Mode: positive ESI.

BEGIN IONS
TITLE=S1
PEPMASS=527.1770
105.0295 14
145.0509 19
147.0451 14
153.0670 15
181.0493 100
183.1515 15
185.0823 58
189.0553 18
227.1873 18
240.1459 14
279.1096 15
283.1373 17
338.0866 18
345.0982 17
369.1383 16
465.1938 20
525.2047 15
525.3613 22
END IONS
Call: Composition C24H31O13+; not identified further. This scan alone may not settle the call. Eluted at 198 s.

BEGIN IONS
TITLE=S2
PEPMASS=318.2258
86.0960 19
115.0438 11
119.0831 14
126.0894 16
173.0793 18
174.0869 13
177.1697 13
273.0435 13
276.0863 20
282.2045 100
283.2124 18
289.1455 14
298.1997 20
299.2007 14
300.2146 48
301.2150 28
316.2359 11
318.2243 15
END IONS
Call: Best ion formula, uncertain: C16H32NO5+. This scan alone may not settle the call. Eluted at 194 s.

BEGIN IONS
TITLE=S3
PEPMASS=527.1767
181.0492 100 C9H9O4+
182.0508 9
183.0509 3
185.0807 30 C9H13O4+
199.0585 9 C9H11O5+
283.0742 2
325.0893 3
343.1019 12 C15H19O9+
344.1008 3
END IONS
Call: [M+H]+ of C24H30O13; a weak lead is COc1cc(C(=O)OCC2OC(Oc3cc(OC)c(OC)c(OC)c3)C(O)C(O)C2O)cc(OC)c1O or something close to it. Eluted at 195 s.
Ranked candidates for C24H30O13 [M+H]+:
COc1cc(C(=O)OCC2OC(Oc3cc(OC)c(OC)c(OC)c3)C(O)C(O)C2O)cc(OC)c1O (12%)
COc1cc(OC)c(OC2OC(COC(=O)c3cc(OC)c(O)c(OC)c3)C(O)C(O)C2O)c(OC)c1 (in silico) (4%)
something else (84%)

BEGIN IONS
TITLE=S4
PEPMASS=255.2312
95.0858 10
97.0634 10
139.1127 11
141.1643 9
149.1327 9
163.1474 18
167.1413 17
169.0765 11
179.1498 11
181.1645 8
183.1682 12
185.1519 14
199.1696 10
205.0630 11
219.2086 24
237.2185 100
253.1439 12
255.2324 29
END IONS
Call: Ion C16H31O2+, likely [M+H]+ of C16H30O2; structure open. Eluted at 209 s.

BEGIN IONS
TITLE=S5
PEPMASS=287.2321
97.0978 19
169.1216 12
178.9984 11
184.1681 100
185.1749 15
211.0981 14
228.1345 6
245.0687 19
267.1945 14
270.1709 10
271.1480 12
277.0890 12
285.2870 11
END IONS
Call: Best ion formula, uncertain: C15H31N2O3+. This scan alone may not settle the call. Eluted at 197 s.

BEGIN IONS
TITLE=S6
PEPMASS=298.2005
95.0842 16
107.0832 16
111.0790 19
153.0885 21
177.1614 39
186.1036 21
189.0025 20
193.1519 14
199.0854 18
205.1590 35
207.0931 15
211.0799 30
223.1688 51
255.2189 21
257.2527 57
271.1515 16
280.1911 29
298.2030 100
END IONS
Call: Best ion formula, uncertain: C16H28NO4+. Some main peaks are unassigned, so the spectrum may be mixed. Eluted at 201 s.

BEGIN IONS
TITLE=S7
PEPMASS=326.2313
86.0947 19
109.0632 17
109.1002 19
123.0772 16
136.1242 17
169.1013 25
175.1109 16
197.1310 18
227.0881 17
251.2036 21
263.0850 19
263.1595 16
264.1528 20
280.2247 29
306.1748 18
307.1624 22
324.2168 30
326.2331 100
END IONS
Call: Best ion formula, uncertain: C18H32NO4+. Eluted at 191 s.

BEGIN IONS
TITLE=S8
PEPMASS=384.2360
87.0447 21 C4H7O2+
89.0601 59 C4H9O2+
120.0833 9
133.0856 100 C6H13O3+
134.0888 11
149.1220 9
156.0816 9 C11H10N+
177.1026 11
221.1367 29 C10H21O5+
225.1001 8
239.1574 11
261.1440 8
283.1854 18 C14H28NaO4+
301.1699 9
323.1825 12 C16H28NaO5+
331.2190 8
382.2250 38
384.2337 77 C18H35NNaO6+ (precursor)
END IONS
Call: Best ion formula, uncertain: C18H35NNaO6+. This ion alone may not settle the call. Eluted at 192 s.

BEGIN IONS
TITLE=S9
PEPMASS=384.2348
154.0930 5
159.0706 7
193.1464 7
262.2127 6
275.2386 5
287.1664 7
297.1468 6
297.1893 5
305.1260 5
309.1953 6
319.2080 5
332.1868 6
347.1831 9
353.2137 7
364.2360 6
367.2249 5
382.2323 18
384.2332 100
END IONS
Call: Best ion formula, uncertain: C18H35NNaO6+. This ion alone may not settle the call. Eluted at 202 s.

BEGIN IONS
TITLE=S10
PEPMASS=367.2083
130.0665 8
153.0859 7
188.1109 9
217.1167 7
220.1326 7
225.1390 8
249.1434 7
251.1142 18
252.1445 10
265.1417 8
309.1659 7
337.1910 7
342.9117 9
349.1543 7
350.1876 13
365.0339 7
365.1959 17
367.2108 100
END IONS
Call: Best ion formula, uncertain: C18H32NaO6+. This scan alone may not settle the call. Eluted at 205 s.

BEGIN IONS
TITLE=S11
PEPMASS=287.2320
184.1693 100 C11H22NO+ from *CCCNC(=O)CCCCCCC
185.1712 11
287.2328 22 C15H31N2O3+ (precursor)
END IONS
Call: Likely carboxymethyl-dimethyl-[3-(octanoylamino)propyl]azanium, CCCCCCCC(=O)NCCC[N+](C)(C)CC(=O)[O-] (C15H30N2O3, [M+H]+). Eluted at 195 s.
Ranked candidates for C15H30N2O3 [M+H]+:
carboxymethyl-dimethyl-[3-(octanoylamino)propyl]azanium, CCCCCCCC(=O)NCCC[N+](C)(C)CC(=O)[O-] (82%)
something else (18%)

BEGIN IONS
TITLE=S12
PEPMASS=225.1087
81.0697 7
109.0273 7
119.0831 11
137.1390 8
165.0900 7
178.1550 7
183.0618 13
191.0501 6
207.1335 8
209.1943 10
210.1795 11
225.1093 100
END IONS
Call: Best ion formula, uncertain: C10H18NaO4+. Eluted at 210 s.

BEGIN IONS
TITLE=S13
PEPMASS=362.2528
95.0872 7
160.1326 5 C8H18NO2+
163.1100 3
173.1297 3
201.1214 10
215.1758 8
233.1832 7
251.2000 22 C16H27O2+
252.2110 4
254.1682 5
269.2108 4
308.2190 21
309.2201 4
326.2302 100 C18H32NO4+
327.2349 24
344.2430 29 C18H34NO5+
345.2454 6
362.2529 13 C18H36NO6+ (precursor)
END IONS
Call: Ion C18H36NO6+, likely [M+H]+ of C18H35NO6; structure open. Class: Carboxylic acids and derivatives. This scan alone may not settle the call. Eluted at 200 s.
Ranked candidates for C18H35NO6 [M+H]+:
O=C(O)CNC(=O)CCCCCCCC(O)C(O)CCCCCCO (in silico) (17%)
something else (83%)

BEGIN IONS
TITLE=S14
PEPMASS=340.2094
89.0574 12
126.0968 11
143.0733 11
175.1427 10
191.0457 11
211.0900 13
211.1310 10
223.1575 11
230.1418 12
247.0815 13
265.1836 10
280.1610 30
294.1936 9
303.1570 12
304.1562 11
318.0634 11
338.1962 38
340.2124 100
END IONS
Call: Best ion formula, uncertain: C18H30NO5+. This scan alone may not settle the call. Eluted at 199 s.

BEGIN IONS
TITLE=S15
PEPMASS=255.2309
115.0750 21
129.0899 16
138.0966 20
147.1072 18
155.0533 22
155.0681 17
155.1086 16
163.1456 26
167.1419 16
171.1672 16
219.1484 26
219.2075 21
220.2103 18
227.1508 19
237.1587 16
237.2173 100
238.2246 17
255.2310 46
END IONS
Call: Ion C16H31O2+, likely [M+H]+ of C16H30O2; structure open. Some main peaks are unassigned, so the spectrum may be mixed. Eluted at 202 s.

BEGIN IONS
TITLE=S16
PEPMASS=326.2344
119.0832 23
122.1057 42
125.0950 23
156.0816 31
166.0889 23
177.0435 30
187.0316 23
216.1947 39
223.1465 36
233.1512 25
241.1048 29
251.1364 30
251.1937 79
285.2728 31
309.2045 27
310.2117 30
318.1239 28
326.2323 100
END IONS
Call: Best ion formula, uncertain: C18H32NO4+. This scan alone may not settle the call. Some main peaks are unassigned, so the spectrum may be mixed. Eluted at 201 s.

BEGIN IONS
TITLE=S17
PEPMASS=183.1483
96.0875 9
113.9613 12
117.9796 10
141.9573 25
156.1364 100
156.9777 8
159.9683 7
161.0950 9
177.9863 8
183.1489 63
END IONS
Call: Composition C10H19N2O+; not identified further. This scan alone may not settle the call. Some main peaks are unassigned, so the spectrum may be mixed. Eluted at 198 s.

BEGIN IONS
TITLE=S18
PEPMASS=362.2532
95.0841 11 C7H11+
109.0990 12
163.0745 11 C10H11O2+
173.0764 9
183.1449 9
215.1782 8 C16H23+
233.1875 29
251.2014 42 C16H27O2+
253.2165 10 C16H29O2+
268.2098 8
275.1687 7
298.2212 9
308.2219 20 C18H30NO3+
309.2208 15
326.2303 100 C18H32NO4+
327.2439 7
344.2390 26
360.2939 8
END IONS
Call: Ion C18H36NO6+, likely [M+H]+ of C18H35NO6; structure open. This scan alone may not settle the call. Eluted at 198 s.
Ranked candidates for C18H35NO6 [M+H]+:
O=C(O)CNC(=O)CCCCCCCC(O)C(O)CCCCCCO (in silico) (17%)
something else (83%)

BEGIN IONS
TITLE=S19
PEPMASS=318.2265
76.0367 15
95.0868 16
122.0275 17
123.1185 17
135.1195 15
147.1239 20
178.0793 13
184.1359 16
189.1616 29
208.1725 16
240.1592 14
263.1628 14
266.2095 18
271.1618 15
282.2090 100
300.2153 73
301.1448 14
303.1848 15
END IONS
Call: Best ion formula, uncertain: C16H32NO5+. Eluted at 193 s.

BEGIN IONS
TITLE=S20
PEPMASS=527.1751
97.0669 2
167.0282 2
167.0710 2
181.0479 100 C9H9O4+
182.0539 12
185.0778 18
186.0873 3
187.0093 3
199.0589 16 C9H11O5+
226.0699 2
233.0795 2
247.1779 3
275.0950 2
301.0963 2
325.0805 5
326.0917 6
343.1018 21 C15H19O9+
344.0997 7
END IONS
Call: [M+H]+ of C24H30O13; a weak lead is COc1cc(C(=O)OCC2OC(Oc3cc(OC)c(OC)c(OC)c3)C(O)C(O)C2O)cc(OC)c1O or something close to it. Class: Tannins. Eluted at 197 s.
Ranked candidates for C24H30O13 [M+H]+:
COc1cc(C(=O)OCC2OC(Oc3cc(OC)c(OC)c(OC)c3)C(O)C(O)C2O)cc(OC)c1O (12%)
COc1cc(OC)c(OC2OC(COC(=O)c3cc(OC)c(O)c(OC)c3)C(O)C(O)C2O)c(OC)c1 (in silico) (4%)
something else (84%)

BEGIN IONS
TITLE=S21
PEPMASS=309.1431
83.0491 6 C5H7O+
95.0868 4
101.0690 3
133.0854 5 C6H13O3+
169.0995 7 C13H13+
202.1078 5 C9H16NO4+
215.1747 7
243.0690 5
247.1385 4
252.1590 3
273.0700 3
273.1270 9
291.1331 85 C15H19N2O4+
292.1274 7
292.1504 6
303.1864 6
307.1534 17
309.1422 100 C15H21N2O5+ (precursor)
END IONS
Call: Ion C15H21N2O5+, likely [M+H]+ of C15H20N2O5; structure open. This scan alone may not settle the call. Eluted at 191 s.

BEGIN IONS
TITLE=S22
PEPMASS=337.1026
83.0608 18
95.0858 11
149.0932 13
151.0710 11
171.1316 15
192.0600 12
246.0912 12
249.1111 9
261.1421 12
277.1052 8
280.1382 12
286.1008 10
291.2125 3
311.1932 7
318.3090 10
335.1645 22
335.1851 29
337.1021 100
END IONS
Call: Best ion formula, uncertain: C18H18NaO5+. This ion alone may not settle the call. Eluted at 210 s.

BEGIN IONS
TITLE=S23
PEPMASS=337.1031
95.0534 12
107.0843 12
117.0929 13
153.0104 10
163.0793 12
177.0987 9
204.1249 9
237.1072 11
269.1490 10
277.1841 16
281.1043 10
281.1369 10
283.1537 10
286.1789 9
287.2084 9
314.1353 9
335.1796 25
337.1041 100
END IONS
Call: Composition C18H18NaO5+; not identified further. This ion alone may not settle the call. Eluted at 208 s.

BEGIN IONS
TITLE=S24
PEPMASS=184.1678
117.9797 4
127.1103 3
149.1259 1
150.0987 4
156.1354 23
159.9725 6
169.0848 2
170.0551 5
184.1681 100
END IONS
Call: Best ion formula, uncertain: C11H22NO+. This scan alone may not settle the call. Eluted at 193 s.

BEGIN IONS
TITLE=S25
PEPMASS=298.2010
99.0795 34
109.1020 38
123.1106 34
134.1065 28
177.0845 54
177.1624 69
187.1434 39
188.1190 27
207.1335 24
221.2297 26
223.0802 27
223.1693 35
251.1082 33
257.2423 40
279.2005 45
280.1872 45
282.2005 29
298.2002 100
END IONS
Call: Ion C16H28NO4+, likely [M+H]+ of C16H27NO4; structure open. Some main peaks are unassigned, so the spectrum may be mixed. Eluted at 199 s.

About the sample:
Organism or sample type: Homo sapiens
Mass spectrometer: maXis
Preparation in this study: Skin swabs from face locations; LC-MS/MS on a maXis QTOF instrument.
Time: day 14, 4 hours after use
Material: facial skin swab
Treatment: Colgate facial cleanser
Data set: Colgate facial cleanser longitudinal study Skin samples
